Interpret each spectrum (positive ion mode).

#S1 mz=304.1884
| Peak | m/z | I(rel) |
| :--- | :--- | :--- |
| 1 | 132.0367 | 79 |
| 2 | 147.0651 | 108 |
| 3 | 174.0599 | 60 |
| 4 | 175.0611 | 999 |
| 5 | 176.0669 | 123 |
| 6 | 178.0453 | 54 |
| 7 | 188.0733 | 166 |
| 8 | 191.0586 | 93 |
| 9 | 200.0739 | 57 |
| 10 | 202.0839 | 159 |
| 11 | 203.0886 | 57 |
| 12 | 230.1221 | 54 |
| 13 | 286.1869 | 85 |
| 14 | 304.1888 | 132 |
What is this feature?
Ion formula probably C18H26NO3+. Observed at 534 s.

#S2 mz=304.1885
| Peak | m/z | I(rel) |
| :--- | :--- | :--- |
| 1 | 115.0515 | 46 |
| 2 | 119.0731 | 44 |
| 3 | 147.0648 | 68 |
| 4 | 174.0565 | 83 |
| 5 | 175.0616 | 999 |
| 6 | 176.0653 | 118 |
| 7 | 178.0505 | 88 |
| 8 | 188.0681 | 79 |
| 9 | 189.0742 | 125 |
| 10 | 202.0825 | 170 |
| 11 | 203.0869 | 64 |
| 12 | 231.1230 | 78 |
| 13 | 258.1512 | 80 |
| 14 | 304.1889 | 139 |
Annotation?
Ion formula probably C18H26NO3+. Observed at 536 s.

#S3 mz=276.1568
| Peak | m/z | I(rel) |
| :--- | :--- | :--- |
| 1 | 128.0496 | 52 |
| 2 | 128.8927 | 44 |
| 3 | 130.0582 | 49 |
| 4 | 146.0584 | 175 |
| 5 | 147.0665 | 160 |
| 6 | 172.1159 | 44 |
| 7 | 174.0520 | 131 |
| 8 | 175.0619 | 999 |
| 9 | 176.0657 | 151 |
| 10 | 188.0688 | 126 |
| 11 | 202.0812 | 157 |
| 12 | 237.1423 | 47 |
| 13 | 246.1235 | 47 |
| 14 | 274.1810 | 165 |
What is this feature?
Ion formula probably C16H22NO3+. Observed at 536 s.

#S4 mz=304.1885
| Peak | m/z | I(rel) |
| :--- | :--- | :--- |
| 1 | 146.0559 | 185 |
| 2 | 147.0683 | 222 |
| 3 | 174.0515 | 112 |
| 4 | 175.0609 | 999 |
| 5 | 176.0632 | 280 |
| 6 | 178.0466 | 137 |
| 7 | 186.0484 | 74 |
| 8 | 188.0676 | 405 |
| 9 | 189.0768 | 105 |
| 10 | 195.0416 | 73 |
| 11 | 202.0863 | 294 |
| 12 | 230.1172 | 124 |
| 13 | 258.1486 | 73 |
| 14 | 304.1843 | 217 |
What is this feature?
Ion formula probably C18H26NO3+. Some main peaks are unassigned, so the spectrum may be mixed. Observed at 531 s.

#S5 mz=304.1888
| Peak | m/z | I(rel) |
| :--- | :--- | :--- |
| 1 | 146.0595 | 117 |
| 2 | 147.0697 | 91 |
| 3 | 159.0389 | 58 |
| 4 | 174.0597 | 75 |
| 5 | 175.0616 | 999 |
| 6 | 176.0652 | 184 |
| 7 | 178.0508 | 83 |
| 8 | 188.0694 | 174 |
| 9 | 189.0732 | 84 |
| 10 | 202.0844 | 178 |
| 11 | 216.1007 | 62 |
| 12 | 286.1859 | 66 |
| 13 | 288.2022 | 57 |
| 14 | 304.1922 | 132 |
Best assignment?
Ion formula probably C18H26NO3+. Observed at 535 s.

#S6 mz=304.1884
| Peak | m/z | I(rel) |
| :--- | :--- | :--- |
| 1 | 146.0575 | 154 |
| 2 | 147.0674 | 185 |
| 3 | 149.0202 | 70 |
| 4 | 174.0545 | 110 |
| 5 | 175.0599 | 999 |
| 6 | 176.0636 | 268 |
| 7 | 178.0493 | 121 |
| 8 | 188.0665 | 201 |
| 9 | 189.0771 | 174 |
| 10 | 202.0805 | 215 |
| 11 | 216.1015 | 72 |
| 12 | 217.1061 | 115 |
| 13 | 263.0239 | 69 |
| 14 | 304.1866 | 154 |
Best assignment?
Ion formula probably C18H26NO3+. Some main peaks are unassigned, so the spectrum may be mixed. Observed at 528 s.

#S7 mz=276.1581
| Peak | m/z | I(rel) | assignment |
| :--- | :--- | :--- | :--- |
| 1 | 146.0598 | 205 | C9H8NO+ |
| 2 | 147.0661 | 209 |  |
| 3 | 175.0621 | 999 |  |
| 4 | 176.0663 | 75 |  |
| 5 | 186.0544 | 52 |  |
| 6 | 188.0711 | 111 |  |
| 7 | 202.0873 | 149 |  |
| 8 | 203.0946 | 63 |  |
| 9 | 262.1435 | 61 | C15H20NO3+ loss of CH2 |
| 10 | 274.1796 | 68 |  |
| 11 | 276.1591 | 52 | precursor |
Annotation?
Likely formula C16H21NO3 ([M+H]+, ion C16H22NO3+). Estimated probability 0.74. Observed at 535 s.
Candidates for C16H21NO3 [M+H]+, with the chance of each: 3-hydroxy-2-(7-hydroxyheptyl)-1H-quinolin-4-one, OCCCCCCCc1nc2ccccc2c(O)c1O (in silico): 0.10; CCCC(O)CCCc1nc2ccccc2c(O)c1O (in silico): 0.04; not listed: 0.86

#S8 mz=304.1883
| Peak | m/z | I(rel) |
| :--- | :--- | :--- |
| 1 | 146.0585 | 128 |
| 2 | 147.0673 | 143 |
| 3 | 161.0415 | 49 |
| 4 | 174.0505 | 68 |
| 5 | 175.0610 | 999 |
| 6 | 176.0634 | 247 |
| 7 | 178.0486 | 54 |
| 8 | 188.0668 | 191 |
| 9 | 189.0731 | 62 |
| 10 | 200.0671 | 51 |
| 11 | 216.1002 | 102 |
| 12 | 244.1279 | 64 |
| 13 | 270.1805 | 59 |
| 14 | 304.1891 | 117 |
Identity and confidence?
Ion formula probably C18H26NO3+. Some main peaks are unassigned, so the spectrum may be mixed. Observed at 538 s.

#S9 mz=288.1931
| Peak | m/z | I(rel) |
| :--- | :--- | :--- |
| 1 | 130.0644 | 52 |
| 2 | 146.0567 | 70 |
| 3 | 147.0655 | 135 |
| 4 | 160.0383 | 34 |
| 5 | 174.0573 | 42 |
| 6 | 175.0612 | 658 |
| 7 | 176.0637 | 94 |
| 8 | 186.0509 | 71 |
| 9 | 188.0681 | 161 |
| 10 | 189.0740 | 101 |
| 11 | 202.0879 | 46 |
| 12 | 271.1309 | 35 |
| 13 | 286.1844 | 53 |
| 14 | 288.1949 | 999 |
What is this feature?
Ion formula probably C18H26NO2+. Observed at 533 s.

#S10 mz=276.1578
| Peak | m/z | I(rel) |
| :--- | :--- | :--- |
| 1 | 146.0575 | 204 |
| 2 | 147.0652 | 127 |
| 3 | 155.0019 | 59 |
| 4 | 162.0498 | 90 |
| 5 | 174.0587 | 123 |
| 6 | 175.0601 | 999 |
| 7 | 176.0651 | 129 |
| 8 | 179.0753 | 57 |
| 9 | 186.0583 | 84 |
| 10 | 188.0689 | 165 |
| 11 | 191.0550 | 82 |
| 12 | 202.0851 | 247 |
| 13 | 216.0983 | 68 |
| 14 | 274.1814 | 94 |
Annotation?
Ion formula probably C16H22NO3+. Some main peaks are unassigned, so the spectrum may be mixed. Observed at 531 s.

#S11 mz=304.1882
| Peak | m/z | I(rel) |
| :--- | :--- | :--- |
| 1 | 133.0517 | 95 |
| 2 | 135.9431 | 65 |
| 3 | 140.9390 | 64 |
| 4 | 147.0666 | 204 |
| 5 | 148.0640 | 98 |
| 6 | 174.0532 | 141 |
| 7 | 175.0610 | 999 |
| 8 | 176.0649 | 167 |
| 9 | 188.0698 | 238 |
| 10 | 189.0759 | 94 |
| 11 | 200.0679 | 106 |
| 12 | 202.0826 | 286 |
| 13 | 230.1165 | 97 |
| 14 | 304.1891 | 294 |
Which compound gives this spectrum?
Ion formula probably C18H26NO3+. Some main peaks are unassigned, so the spectrum may be mixed. Observed at 539 s.

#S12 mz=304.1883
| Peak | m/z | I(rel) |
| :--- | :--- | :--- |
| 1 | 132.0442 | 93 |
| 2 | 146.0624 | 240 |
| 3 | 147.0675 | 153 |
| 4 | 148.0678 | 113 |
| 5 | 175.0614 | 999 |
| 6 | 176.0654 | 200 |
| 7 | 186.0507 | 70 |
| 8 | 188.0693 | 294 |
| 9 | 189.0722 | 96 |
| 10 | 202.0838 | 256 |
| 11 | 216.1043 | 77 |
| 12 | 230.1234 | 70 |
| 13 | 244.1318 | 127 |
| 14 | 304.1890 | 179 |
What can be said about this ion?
Ion formula probably C18H26NO3+. Observed at 532 s.

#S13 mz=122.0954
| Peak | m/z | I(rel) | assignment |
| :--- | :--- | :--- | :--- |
| 1 | 93.0597 | 94 |  |
| 2 | 99.9396 | 86 |  |
| 3 | 106.0646 | 999 | C7H8N+ loss of CH4 |
| 4 | 107.0715 | 773 |  |
| 5 | 108.0736 | 84 |  |
| 6 | 120.0801 | 177 |  |
Which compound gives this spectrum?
[M+H]+ of C8H11N; best candidate, uncertain: N,N-Dimethylaniline, CN(C)c1ccccc1. Estimated probability 0.52. Observed at 542 s.
Candidates for C8H11N [M+H]+, with the chance of each: N,N-Dimethylaniline, CN(C)c1ccccc1: 0.52; 2,4,6-Trimethylpyridine, Cc1cc(C)nc(C)c1: 0.05; not listed: 0.43

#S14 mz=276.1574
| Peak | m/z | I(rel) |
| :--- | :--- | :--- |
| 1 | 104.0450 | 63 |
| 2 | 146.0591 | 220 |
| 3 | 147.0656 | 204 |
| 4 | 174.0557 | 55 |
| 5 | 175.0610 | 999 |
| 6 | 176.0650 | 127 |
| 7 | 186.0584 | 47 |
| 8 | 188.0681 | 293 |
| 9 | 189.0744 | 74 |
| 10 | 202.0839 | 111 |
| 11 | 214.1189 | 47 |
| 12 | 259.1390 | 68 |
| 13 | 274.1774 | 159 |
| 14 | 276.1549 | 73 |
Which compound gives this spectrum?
Ion formula probably C16H22NO3+. Some main peaks are unassigned, so the spectrum may be mixed. Observed at 539 s.

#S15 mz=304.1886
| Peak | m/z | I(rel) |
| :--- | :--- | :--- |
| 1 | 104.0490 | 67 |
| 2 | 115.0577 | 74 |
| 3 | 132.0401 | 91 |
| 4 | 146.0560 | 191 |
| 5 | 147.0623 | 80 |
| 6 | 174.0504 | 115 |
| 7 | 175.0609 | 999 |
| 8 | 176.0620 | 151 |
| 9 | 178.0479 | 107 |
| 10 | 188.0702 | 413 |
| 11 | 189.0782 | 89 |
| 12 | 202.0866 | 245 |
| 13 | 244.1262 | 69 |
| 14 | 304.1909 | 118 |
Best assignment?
Ion formula probably C18H26NO3+. Some main peaks are unassigned, so the spectrum may be mixed. Observed at 540 s.

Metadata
Organism listed for the study: Bacteria
MS platform: maXis
Material: bacterial culture
Medium: ISP2
Health: cystic fibrosis
Method: maXis LC-MS/MS
Title: CF sputum bacterial isolates
